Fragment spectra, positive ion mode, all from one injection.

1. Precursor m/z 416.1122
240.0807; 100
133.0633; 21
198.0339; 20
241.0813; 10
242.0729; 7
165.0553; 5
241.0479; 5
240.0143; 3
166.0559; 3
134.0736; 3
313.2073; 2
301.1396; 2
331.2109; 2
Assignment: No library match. Formula candidates: C16H22N3O8S+ (score 0.14, explains 91%). Neutral losses: C6H8O6 to 240.0807. Elutes at 55 s.

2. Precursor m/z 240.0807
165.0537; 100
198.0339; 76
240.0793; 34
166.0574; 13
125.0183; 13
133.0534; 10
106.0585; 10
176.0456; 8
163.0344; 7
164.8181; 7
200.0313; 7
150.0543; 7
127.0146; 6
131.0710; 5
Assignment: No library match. Formula candidates: C10H14N3O2S+ (score 0.09, explains 52%). Neutral losses: C3H6 to 198.0339. Elutes at 111 s.

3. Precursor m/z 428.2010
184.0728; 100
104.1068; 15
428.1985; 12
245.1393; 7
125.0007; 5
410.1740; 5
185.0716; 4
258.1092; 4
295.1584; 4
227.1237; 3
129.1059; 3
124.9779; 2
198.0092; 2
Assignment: Fragments: 245.1393 C12H21O5+, 125.0007 C2H6O4P+, 104.1068 C5H14NO+. Likely the lipid LPC 9:1;O2 (C17H34NO9P, [M+H]+). Elutes at 172 s.

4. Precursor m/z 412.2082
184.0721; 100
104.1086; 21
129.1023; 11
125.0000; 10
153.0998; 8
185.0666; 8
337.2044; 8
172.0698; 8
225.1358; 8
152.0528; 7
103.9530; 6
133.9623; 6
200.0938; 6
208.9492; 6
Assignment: A weak lead: LPC 9:1;O, C17H34NO8P, [M+H]+. A better scan would help confirm this. Elutes at 178 s.

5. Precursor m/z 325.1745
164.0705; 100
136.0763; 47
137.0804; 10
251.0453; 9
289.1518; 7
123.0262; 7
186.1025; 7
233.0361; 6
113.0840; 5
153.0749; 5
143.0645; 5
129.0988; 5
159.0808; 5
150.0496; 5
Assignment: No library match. Formula candidates: C16H25N2O5+ (score 0.22, explains 54%). Fragments with one fitting formula: 136.0763 C8H10NO+. Possible markers: 136.0763 (tyrosine immonium). Elutes at 185 s.

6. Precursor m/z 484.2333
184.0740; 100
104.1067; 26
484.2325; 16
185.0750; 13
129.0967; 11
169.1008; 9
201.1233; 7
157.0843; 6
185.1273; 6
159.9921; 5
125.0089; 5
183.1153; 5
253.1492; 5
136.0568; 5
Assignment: A weak lead: PC 12:1;O2, C20H38NO10P, [M+H]+. A better scan would help confirm this. Elutes at 188 s.

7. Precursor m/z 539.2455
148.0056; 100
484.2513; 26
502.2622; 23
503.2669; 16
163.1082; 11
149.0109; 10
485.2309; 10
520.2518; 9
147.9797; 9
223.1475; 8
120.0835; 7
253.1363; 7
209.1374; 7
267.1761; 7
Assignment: The ion is C27H39O11+. A better scan would help confirm this. Some main peaks are unassigned, so the spectrum may be mixed. Elutes at 226 s.

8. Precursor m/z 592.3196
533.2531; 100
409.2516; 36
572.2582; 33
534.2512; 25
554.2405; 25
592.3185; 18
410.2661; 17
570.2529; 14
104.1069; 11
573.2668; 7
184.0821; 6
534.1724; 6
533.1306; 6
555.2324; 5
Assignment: The ion is C26H52NNaO10P+. This ion alone may not settle the call. Elutes at 231 s.

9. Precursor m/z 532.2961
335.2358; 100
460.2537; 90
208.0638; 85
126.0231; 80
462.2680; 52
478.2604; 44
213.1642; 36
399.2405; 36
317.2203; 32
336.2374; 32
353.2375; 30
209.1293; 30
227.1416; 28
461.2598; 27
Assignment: C26H46NO8S+; most likely C26H45NO8S as [M+H]+. No structure assigned. Likely class: Steroids and steroid derivatives. A better scan would help confirm this. Elutes at 234 s.

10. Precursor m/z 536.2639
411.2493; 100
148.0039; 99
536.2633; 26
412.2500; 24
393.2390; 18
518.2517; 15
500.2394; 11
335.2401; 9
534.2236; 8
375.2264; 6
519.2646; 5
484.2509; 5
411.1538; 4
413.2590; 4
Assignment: Fragment formulas: 518.2517 C26H41NNaO6S+, 411.2493 C24H36NaO4+. [M+Na]+ of C26H43NO7S; a weak lead is CC(CCC(=O)NCCS(=O)(=O)O)C1CCC2C3C(O)CC4CC(O)CCC4(C)C3CC(=O)C12C or something close to it. Likely class: Steroids and steroid derivatives. Elutes at 239 s.

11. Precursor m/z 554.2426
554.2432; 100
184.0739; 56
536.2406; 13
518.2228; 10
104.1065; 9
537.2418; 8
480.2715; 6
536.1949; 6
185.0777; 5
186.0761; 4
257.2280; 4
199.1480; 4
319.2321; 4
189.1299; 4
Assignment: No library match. No formula scored well. Neutral losses: 2 H2O to 518.2228. Fragments with one fitting formula: 104.1065 C5H14NO+. Possible markers: 104.1065 (choline). Elutes at 261 s.

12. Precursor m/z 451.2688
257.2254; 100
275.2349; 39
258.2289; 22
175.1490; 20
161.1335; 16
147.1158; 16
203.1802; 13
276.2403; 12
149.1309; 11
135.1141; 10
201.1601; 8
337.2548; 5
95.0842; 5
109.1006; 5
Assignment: Main product ions: 275.2349 C19H31O+, 257.2254 C19H29+, 175.1490 C13H19+. C25H39O7+; most likely C25H38O7 as [M+H]+. No structure assigned. Elutes at 262 s.

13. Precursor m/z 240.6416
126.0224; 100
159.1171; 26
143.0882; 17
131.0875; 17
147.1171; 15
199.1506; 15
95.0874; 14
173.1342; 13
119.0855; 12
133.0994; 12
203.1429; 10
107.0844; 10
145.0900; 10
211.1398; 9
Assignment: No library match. No formula scored well. Elutes at 262 s.

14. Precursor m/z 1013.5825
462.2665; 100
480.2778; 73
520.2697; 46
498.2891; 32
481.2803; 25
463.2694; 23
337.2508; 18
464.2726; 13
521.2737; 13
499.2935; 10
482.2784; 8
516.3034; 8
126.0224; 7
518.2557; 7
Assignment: Ion formula probably C52H89N2O13S2+. This ion alone may not settle the call. Elutes at 264 s.

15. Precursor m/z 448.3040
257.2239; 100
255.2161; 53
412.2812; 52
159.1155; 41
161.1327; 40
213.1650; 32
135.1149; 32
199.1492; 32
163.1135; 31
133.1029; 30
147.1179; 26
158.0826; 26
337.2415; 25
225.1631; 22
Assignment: Ion formula probably C26H42NO5+. Elutes at 268 s.
Possible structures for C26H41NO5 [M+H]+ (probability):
- 0.13 CC(=CCC(=O)NCC(=O)O)C1CCC2C3C(O)CC4CC(O)CCC4(C)C3CCC12C (in silico)
- 0.87 none of these

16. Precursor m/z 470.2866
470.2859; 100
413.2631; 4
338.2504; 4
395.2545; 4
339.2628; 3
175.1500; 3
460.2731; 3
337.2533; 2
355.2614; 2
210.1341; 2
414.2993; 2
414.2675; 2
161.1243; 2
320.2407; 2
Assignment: Ion formula probably C26H41NNaO5+. This ion alone may not settle the call. Elutes at 286 s.

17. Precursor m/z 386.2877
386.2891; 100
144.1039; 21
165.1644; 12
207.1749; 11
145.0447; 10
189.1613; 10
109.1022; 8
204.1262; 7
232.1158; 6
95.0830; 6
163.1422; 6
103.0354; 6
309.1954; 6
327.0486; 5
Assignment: Ion formula probably C21H40NO5+. A better scan would help confirm this. Elutes at 289 s.

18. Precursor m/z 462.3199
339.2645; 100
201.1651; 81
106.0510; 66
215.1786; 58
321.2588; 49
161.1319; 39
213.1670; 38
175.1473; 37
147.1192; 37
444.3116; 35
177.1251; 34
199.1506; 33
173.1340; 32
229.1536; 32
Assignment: The ion is C27H44NO5+. Likely class: Steroids and steroid derivatives. Elutes at 290 s.
Possible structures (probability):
- 0.20 CC(CCC(=O)NC(CO)C(=O)O)C1CCC2C3CC=C4CC(O)CCC4(C)C3CCC12C as [M+H]+
- 0.04 Ser-CDCA, CC(CCC(=O)NC(CO)C(=O)O)C1CCC2C3C(O)CC4CC(O)CCC4(C)C3CCC12C as [M+H-H2O]+
- 0.76 none of these

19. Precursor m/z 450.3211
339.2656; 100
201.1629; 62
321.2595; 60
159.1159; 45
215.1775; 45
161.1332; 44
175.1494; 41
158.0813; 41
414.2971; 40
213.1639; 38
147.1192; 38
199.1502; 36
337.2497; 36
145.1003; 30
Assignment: Assigned ions: 339.2656 C24H35O+, 201.1629 C15H21+. Likely Glycoursodeoxycholic acid, CC(CCC(=O)NCC(=O)O)C1CCC2C3C(O)CC4CC(O)CCC4(C)C3CCC12C (C26H43NO5, [M+H]+). Likely class: Steroids and steroid derivatives. Elutes at 290 s.
Possible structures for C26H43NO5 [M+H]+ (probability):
- 0.80 Glycoursodeoxycholic acid, CC(CCC(=O)NCC(=O)O)C1CCC2C3C(O)CC4CC(O)CCC4(C)C3CCC12C
- 0.03 glycodeoxycholic acid, CC(CCC(=O)NCC(=O)O)C1CCC2C3CCC4CC(O)CCC4(C)C3CC(O)C12C
- 0.17 none of these

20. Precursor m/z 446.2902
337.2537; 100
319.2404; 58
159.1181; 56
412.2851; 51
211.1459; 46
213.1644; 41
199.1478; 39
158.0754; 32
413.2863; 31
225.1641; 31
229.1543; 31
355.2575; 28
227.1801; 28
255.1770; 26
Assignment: The ion is C26H40NO5+. A better scan would help confirm this. Elutes at 293 s.

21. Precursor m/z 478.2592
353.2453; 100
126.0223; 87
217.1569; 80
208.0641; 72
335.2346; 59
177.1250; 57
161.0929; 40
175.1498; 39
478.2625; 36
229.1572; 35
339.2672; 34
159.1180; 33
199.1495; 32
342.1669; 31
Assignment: C26H40NO5S+; most likely C26H39NO5S as [M+H]+. No structure assigned. Elutes at 293 s.
Possible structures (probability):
- 0.17 CC(CCC(=O)NCCS(=O)(=O)O)C1CCC2C3C=CC4=CC(=O)CCC4(C)C3CCC12C as [M+H]+ (in silico)
- 0.06 CC(CCC(=O)NCCS(=O)(=O)O)C1CCC2C3C(O)CC4=CC(=O)CCC4(C)C3CCC12C as [M+H-H2O]+
- 0.77 none of these

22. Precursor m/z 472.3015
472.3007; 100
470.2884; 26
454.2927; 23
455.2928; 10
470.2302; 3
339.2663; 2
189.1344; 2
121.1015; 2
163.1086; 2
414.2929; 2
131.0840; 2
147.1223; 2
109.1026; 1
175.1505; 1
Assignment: C26H43NNaO5+; most likely C26H43NO5 as [M+Na]+. No structure assigned. Elutes at 294 s.

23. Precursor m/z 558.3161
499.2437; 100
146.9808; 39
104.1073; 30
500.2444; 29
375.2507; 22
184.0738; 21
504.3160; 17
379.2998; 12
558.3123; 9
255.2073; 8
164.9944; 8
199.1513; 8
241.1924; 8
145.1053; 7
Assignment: Main product ions: 499.2437 C23H41NaO8P+, 146.9808 C2H5NaO4P+. Likely the lipid PC 18:1 (C26H50NO8P, [M+Na]+). Elutes at 297 s.

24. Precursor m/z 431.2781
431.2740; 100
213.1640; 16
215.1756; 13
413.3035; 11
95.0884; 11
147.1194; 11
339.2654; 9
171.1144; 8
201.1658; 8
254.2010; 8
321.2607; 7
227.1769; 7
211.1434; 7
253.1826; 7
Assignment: Ion formula probably C24H40NaO5+. A better scan would help confirm this. Elutes at 299 s.

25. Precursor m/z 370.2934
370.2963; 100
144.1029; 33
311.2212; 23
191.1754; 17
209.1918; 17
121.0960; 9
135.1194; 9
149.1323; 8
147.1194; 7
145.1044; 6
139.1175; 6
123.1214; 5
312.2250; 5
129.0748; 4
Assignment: The ion is C21H40NO4+. Elutes at 313 s.

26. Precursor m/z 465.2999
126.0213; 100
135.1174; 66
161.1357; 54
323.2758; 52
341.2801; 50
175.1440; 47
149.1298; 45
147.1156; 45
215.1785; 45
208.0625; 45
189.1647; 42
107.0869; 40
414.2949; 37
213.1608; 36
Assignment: C27H45O4S+; most likely C27H48O6S as [M+H-2H2O]+. No structure assigned. A better scan would help confirm this. Elutes at 316 s.
Possible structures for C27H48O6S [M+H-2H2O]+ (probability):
- 0.12 CC(C)C(CCC(C)C1CCC2C3C(O)CC4CC(O)CCC4(C)C3CCC12C)OS(=O)(=O)O
- 0.06 CC(CCCC(C)C1CCC2C3C(O)CC4CC(O)CCC4(C)C3CCC12C)COS(=O)(=O)O (in silico)
- 0.82 none of these

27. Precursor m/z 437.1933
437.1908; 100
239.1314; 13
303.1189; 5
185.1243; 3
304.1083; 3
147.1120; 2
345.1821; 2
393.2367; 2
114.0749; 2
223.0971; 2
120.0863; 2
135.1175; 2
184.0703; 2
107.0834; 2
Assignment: Ion formula probably C24H30NaO6+. A better scan would help confirm this. Elutes at 324 s.

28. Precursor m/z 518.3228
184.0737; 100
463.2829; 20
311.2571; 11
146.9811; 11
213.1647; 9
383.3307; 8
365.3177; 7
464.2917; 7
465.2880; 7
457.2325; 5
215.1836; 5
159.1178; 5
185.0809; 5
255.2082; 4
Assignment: A weak lead: LPC 18:3, C26H48NO7P, [M+H]+. Elutes at 328 s.

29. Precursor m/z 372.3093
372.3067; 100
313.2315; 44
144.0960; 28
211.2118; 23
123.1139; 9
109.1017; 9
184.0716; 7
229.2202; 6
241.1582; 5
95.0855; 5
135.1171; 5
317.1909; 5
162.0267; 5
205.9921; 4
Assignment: Ion formula probably C21H42NO4+. Elutes at 331 s.

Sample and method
Source given for the study: animalia
Instrument: maXis
Preparation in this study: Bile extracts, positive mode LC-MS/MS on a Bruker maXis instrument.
Method: positive mode LC-MS/MS, maXis
Material: bile
Data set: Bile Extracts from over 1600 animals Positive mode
Keywords: Bile Acids, Animals, Bile Salts
Accession: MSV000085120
